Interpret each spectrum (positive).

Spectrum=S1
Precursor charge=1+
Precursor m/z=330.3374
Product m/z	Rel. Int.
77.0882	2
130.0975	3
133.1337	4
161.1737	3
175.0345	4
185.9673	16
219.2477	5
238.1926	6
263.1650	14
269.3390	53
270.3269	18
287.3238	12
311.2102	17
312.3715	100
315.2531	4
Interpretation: Tentative composition C20H44NO2+. Some main peaks are unassigned, so the spectrum may be mixed. Retention time: 16.8 min.

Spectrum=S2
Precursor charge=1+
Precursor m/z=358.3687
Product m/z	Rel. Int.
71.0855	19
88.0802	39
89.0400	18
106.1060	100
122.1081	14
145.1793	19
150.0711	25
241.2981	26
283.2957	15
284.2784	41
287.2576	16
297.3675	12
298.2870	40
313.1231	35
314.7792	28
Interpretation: Tentative composition C22H48NO2+. Retention time: 16.9 min.

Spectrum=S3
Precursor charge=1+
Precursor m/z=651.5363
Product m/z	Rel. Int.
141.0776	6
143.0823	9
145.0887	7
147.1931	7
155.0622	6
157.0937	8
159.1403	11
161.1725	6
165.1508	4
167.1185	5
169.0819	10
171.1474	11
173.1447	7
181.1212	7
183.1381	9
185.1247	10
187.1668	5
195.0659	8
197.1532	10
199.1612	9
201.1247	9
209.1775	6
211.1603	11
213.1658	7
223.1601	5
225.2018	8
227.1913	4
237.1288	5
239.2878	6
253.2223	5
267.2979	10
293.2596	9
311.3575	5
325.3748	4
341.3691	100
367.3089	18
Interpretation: Composition C43H71O4+; not identified further. This scan alone may not settle the call. Some main peaks are unassigned, so the spectrum may be mixed. Retention time: 16.9 min.

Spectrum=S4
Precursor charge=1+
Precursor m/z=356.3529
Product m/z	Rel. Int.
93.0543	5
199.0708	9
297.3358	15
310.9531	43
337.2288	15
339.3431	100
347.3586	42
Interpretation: Tentative composition C22H46NO2+. Some main peaks are unassigned, so the spectrum may be mixed. Retention time: 16.9 min.

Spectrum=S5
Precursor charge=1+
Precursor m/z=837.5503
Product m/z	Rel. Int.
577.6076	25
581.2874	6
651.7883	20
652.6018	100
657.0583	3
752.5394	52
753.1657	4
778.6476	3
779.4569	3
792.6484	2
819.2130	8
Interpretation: A weak lead: PI 34:1, C43H81O13P, [M+H]+. Another ion of the same compound would help confirm this. Retention time: 16.9 min.

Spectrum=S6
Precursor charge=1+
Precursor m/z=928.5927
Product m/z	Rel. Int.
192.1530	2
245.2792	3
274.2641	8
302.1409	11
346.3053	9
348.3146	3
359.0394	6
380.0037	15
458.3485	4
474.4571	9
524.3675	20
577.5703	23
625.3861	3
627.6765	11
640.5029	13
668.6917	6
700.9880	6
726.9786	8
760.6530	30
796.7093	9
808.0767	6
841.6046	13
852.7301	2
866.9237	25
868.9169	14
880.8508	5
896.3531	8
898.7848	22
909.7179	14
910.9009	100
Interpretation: Tentative composition C49H87NO13P+. Retention time: 16.9 min.

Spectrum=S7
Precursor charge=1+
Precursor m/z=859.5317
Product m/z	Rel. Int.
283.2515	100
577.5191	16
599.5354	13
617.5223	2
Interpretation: Tentative composition C43H81NaO13P+. This scan alone may not settle the call. Retention time: 17.0 min.

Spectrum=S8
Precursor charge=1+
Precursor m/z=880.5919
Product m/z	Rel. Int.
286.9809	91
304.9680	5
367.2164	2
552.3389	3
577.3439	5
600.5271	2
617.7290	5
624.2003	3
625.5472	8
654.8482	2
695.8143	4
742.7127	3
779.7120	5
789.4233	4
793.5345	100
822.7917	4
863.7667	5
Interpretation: Tentative composition C45H87NO13P+. This scan alone may not settle the call. Retention time: 17.0 min.

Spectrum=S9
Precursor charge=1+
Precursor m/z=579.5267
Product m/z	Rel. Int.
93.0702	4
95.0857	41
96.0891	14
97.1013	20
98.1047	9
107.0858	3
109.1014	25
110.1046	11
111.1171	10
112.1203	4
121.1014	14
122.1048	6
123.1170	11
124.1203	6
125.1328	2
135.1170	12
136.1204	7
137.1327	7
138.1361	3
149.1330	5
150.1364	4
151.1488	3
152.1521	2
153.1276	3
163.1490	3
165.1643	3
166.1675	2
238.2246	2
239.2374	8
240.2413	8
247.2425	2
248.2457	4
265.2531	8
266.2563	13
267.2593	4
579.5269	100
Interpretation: Low-mass fragments fit 165.1643 C12H21+, 163.1490 C12H19+, 153.1276 C10H17O+, 151.1488 C11H19+, 149.1330 C11H17+, 137.1327 C10H17+, 135.1170 C10H15+, 125.1328 C9H17+, 123.1170 C9H15+, 121.1014 C9H13+, 111.1171 C8H15+, 109.1014 C8H13+, 107.0858 C8H11+, 97.1013 C7H13+, 95.0857 C7H11+, 93.0702 C7H9+. Retention time: 17.0 min.

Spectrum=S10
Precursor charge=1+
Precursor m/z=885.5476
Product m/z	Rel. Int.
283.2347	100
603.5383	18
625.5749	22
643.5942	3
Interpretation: Tentative composition C45H83NaO13P+. Some main peaks are unassigned, so the spectrum may be mixed. Retention time: 17.1 min.

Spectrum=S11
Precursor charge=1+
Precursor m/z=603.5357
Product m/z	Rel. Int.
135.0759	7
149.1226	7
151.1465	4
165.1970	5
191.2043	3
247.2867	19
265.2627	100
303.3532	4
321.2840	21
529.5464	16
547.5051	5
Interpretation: Tentative composition C39H71O4+. Some main peaks are unassigned, so the spectrum may be mixed. Retention time: 17.1 min.

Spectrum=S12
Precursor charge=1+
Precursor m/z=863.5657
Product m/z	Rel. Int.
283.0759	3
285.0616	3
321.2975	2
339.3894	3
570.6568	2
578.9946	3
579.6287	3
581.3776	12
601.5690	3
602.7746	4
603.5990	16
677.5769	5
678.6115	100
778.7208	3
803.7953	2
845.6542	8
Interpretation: A weak lead: PI 36:2, C45H83O13P, [M+H]+. Another ion of the same compound would help confirm this. Retention time: 17.1 min.

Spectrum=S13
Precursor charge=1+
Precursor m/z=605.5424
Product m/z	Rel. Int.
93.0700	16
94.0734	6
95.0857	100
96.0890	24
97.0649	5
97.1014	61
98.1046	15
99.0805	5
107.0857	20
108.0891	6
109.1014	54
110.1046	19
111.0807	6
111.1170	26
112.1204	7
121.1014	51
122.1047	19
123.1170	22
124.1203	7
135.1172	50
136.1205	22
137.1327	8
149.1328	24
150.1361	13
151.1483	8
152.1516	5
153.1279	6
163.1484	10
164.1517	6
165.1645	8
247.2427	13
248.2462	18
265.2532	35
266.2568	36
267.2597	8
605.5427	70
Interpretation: Tentative composition C39H71O4+. The selected precursor is its M+2 isotope peak. Retention time: 17.1 min.

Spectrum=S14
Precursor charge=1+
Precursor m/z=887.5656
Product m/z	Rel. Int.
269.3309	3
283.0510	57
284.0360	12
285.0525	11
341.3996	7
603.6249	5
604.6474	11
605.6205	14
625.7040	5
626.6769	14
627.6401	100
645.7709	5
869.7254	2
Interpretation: Tentative composition C47H84O13P+. This scan alone may not settle the call. Retention time: 17.2 min.

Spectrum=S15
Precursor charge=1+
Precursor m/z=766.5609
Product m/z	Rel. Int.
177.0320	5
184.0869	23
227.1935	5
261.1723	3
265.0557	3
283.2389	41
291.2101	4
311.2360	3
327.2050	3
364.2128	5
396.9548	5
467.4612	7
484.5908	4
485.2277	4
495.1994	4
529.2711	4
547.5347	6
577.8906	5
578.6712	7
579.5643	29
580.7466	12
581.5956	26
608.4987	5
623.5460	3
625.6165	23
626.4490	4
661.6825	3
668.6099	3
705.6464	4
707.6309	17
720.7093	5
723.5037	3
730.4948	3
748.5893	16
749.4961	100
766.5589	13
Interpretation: Tentative composition C40H81NO10P+. Some main peaks are unassigned, so the spectrum may be mixed. Retention time: 17.3 min.

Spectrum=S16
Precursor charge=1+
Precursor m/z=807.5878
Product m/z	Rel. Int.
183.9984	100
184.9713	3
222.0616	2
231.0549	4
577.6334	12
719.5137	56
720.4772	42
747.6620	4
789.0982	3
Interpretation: Tentative composition C42H84N2O10P+. This scan alone may not settle the call. Retention time: 17.3 min.

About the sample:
Species: Homo sapiens
Instrument: LTQ Orbitrap Velos
Study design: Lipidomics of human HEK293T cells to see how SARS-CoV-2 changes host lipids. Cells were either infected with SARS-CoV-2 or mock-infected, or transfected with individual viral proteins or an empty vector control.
Sample metadata: strain: HEK293T; treatment: viral protein NSP4 plasmid; time: 48 h; material: cells
Study: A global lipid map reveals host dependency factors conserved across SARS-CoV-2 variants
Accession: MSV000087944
